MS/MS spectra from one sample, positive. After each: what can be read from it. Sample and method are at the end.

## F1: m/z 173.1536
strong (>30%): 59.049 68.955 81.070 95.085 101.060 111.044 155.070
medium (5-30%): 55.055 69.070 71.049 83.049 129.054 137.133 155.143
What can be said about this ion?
Likely formula C10H20O2 ([M+H]+, ion C10H21O2+). Estimated probability 0.96.
Structure candidates for C10H20O2 [M+H]+, most likely first: Hydroxycitronellal, CC(CC=O)CCCC(C)(C)O (35%); Terpin, CC1(O)CCC(C(C)(C)O)CC1 (18%); P-Menthane-3,8-diol, CC1CCC(C(C)(C)O)C(O)C1 (6%); 2-(2-hydroxypropan-2-yl)-1-methylcyclohexan-1-ol, CC(C)(O)C1CCCCC1(C)O (4%); 2-ethyl-5-methyl-5-propyloxolan-3-ol, CCCC1(C)CC(O)C(CC)O1 (3%); other (34%)
Annotated peaks: 155.143: C10H19O+; 137.133: C10H17+; 101.060: C5H9O2+; 95.085: C7H11+; 83.049: C5H7O+; 81.070: C6H9+; 71.049: C4H7O+; 69.070: C5H9+; 59.049: C3H7O+; 55.055: C4H7+

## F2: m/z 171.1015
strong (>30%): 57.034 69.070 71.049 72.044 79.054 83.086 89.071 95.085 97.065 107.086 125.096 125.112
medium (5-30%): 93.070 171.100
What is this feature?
Likely formula C9H14O3 ([M+H]+, ion C9H15O3+). Estimated probability 0.79.
Annotated peaks: 171.100: precursor; 125.096: C8H13O+; 107.086: C8H11+; 97.065: C6H9O+; 95.085: C7H11+; 93.070: C7H9+; 83.086: C6H11+; 79.054: C6H7+; 71.049: C4H7O+; 69.070: C5H9+; 57.034: C3H5O+

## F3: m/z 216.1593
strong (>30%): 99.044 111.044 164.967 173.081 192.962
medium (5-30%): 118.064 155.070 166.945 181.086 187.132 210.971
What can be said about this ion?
Ion formula C11H22NO3+; adduct and structure open.

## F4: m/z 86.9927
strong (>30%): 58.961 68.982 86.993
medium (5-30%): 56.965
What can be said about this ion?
Likely inorganic or metal-containing ion. Estimated probability 0.80.

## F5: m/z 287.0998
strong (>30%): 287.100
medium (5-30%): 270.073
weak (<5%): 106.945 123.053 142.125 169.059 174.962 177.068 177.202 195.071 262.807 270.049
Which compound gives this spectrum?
[M+Na]+ of C13H16N2O4, probably Phenylacetylglutamine, NC(=O)CCC(NC(=O)Cc1ccccc1)C(=O)O. Likely class: Carboxylic acids and derivatives. Estimated probability 0.78.
Structure candidates for C13H16N2O4 [M+Na]+, most likely first: Phenylacetylglutamine, NC(=O)CCC(NC(=O)Cc1ccccc1)C(=O)O (78%); other (22%)
Annotated peaks: 287.100: precursor; 270.073: C13H13NNaO4+; 169.059: C5H10N2NaO3+; 123.053: C4H8N2NaO+

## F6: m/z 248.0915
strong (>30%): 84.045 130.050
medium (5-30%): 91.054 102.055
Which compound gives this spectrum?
[M+H-H2O]+ of C13H15NO5; a weak lead is N-Phenylacetylglutamic acid, O=C(O)CCC(NC(=O)Cc1ccccc1)C(=O)O or something close to it. Likely class: Carboxylic acids and derivatives. Estimated probability 0.62.
Structure candidates for C13H15NO5 [M+H-H2O]+, most likely first: N-Phenylacetylglutamic acid, O=C(O)CCC(NC(=O)Cc1ccccc1)C(=O)O (44%); other (56%)
Annotated peaks: 130.050: C5H8NO3+; 102.055: C4H8NO2+; 91.054: C7H7+; 84.045: C4H6NO+

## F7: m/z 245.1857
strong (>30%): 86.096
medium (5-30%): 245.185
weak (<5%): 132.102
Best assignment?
[M+H]+ of C12H24N2O3; a weak lead is Leucylleucine, CC(C)CC(N)C(=O)NC(CC(C)C)C(=O)O or something close to it. Likely class: Carboxylic acids and derivatives. Estimated probability 0.56.
Structure candidates for C12H24N2O3 [M+H]+, most likely first: Leucylleucine, CC(C)CC(N)C(=O)NC(CC(C)C)C(=O)O (56%); H-Leu-Ile-OH, CCC(C)C(NC(=O)C(N)CC(C)C)C(=O)O (5%); H-Ile-Leu-OH, CCC(C)C(N)C(=O)NC(CC(C)C)C(=O)O (4%); Isoleucylisoleucine, CCC(C)C(N)C(=O)NC(C(=O)O)C(C)CC (3%); other (32%)
Annotated peaks: 245.185: precursor; 86.096: C5H12N+

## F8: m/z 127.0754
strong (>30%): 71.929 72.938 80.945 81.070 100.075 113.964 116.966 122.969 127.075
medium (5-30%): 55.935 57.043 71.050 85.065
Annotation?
Likely formula C7H10O2 ([M+H]+, ion C7H11O2+). Much of the strong signal is not assigned to this ion.

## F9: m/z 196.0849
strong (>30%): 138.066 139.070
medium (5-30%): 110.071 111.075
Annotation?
No formula scored well. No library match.

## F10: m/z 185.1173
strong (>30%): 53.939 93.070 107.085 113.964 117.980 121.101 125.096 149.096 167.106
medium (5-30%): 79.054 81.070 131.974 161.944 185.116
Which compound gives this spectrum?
Ion formula C10H17O3+; adduct and structure open. Estimated probability 1.00.
Annotated peaks: 185.116: precursor; 167.106: C10H15O2+; 149.096: C10H13O+; 125.096: C8H13O+; 121.101: C9H13+; 107.085: C8H11+; 93.070: C7H9+; 81.070: C6H9+; 79.054: C6H7+

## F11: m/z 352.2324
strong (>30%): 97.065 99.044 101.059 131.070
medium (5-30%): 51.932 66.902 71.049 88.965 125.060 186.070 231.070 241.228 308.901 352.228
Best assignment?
Small ions: 125.060 C7H9O2+, 97.065 C6H9O+, 71.049 C4H7O+. No formula scored well. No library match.

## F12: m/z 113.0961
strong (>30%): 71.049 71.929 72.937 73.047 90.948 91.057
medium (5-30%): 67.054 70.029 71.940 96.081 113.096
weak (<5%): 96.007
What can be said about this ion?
Ion formula probably C7H13O+. This spectrum alone may not be enough to confirm it. Much of the strong signal is not assigned to this ion.

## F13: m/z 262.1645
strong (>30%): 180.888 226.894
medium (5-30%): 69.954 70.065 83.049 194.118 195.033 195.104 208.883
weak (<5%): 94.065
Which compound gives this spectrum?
Ion formula probably C12H24NO5+. This spectrum alone may not be enough to confirm it. Much of the strong signal is not assigned to this ion.

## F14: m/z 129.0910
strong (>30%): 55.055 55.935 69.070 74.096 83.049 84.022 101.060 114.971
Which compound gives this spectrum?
Likely formula C7H12O2 ([M+H]+, ion C7H13O2+). Estimated probability 0.73.
Structure candidates, most likely first: Ethyl 4-pentenoate, C=CCCC(=O)OCC as [M+H]+ (16%); Ethyl 2-methylbut-2-enoate, CC=C(C)C(=O)OCC as [M+H]+ (13%); ethyl-(2R)-methyl-(3S)-hydroxybutanoate, CCOC(=O)C(C)C(C)O as [M+H-H2O]+ (7%); Ethyl 3,3-dimethylacrylate, CCOC(=O)C=C(C)C as [M+H]+ (3%); other (61%)
Annotated peaks: 101.060: C5H9O2+; 83.049: C5H7O+; 69.070: C5H9+; 55.055: C4H7+

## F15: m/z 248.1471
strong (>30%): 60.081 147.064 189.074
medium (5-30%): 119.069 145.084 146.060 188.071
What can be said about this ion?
Precursor loses C3H9N to 189.074. Small ions: 60.081 C3H10N+. No formula scored well. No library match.

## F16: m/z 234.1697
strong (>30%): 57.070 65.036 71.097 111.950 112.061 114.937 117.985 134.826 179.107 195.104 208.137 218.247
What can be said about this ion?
Ion formula probably C11H24NO4+.

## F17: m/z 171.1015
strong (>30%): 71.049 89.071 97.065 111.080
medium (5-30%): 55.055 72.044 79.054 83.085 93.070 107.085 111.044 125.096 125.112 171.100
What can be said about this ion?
Likely formula C9H14O3 ([M+H]+, ion C9H15O3+). Estimated probability 0.84.
Annotated peaks: 171.100: precursor; 125.096: C8H13O+; 111.080: C7H11O+; 111.044: C6H7O2+; 107.085: C8H11+; 97.065: C6H9O+; 93.070: C7H9+; 83.085: C6H11+; 79.054: C6H7+; 71.049: C4H7O+; 55.055: C4H7+

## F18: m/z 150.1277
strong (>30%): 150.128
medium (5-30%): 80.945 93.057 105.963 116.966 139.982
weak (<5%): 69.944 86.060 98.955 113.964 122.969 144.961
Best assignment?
Ion formula probably C10H16N+.

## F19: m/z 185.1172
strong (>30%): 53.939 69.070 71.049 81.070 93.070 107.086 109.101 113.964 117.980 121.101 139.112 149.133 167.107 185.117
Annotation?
Ion formula C10H17O3+; adduct and structure open. Estimated probability 1.00.
Annotated peaks: 185.117: precursor; 167.107: C10H15O2+; 139.112: C9H15O+; 121.101: C9H13+; 109.101: C8H13+; 107.086: C8H11+; 93.070: C7H9+; 81.070: C6H9+; 71.049: C4H7O+; 69.070: C5H9+

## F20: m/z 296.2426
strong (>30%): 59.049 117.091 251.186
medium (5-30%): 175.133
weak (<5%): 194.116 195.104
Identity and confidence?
Likely formula C14H30O5 ([M+NH4]+, ion C14H34NO5+). Estimated probability 0.71.
Structure candidates for C14H30O5 [M+NH4]+, most likely first: CCOCC(C)OCC(C)OCC(C)OCC(C)O (27%); 2-[2-[2-(2-ethoxypropoxy)propoxy]propoxy]propan-1-ol, CCOC(C)COC(C)COC(C)COC(C)CO (8%); CCOCCCOCCCOCCCOCCCO (in silico) (3%); other (62%)
Annotated peaks: 251.186: C12H27O5+; 117.091: C6H13O2+; 59.049: C3H7O+

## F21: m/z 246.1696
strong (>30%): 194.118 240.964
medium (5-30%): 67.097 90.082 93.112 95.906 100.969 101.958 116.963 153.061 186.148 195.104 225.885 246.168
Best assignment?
Ion formula C12H24NO4+; adduct and structure open. Much of the strong signal is not assigned to this ion.

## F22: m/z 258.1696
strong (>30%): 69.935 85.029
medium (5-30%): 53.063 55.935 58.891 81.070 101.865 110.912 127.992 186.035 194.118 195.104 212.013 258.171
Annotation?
Ion formula probably C13H24NO4+. Estimated probability 0.65.
Annotated peaks: 258.171: precursor; 194.118: C11H16NO2+; 85.029: C4H5O2+; 81.070: C6H9+

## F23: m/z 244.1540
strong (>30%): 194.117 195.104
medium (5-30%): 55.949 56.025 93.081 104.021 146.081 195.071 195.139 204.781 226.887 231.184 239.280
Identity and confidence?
Ion formula probably C12H22NO4+. Estimated probability 0.76.
Annotated peaks: 194.117: C11H16NO2+; 146.081: C6H12NO3+

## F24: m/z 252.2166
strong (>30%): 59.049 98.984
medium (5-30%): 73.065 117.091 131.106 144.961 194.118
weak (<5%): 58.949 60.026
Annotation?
No formula scored well. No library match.

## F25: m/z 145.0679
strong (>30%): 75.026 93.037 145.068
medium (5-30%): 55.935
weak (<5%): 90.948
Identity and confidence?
Formula candidates: C7H13OS+ (56% of fragment height). Assuming C7H13OS+: peaks explained: 93.037 C3H9OS+, 75.026 C3H7S+. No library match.

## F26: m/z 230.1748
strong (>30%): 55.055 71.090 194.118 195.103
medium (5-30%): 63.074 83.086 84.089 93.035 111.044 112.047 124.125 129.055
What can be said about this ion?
Ion formula probably C12H24NO3+. Much of the strong signal is not assigned to this ion.

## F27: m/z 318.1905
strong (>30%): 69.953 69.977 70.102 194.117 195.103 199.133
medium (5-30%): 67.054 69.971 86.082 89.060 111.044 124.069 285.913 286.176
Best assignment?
Small ions: 111.044 C6H7O2+, 89.060 C4H9O2+, 67.054 C5H7+. No formula scored well. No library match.

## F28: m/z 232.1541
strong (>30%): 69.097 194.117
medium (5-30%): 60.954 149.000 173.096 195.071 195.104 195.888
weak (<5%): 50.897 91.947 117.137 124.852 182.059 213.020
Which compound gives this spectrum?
Ion formula probably C11H22NO4+. Much of the strong signal is not assigned to this ion.

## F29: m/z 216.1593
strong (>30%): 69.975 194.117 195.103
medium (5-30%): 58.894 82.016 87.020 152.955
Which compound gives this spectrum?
Ion formula probably C11H22NO3+. Much of the strong signal is not assigned to this ion.
